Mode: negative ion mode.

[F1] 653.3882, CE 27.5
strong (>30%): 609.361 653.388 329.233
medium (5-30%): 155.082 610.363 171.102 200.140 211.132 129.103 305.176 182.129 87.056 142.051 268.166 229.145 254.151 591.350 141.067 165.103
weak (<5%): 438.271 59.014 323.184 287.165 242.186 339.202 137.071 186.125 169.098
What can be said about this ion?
Low-mass fragments fit 165.103 C9H13N2O-, 155.082 C7H11N2O2-, 142.051 C6H8NO3-, 141.067 C6H9N2O2-, 129.103 C6H13N2O-, 87.056 C3H7N2O-. Ranked ion formulas (unconfirmed): C31H53N6O9-, score 0.21.

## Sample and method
Organism listed for the study: Rostellularia procumbens
Instrument: Q Exactive
Dataset: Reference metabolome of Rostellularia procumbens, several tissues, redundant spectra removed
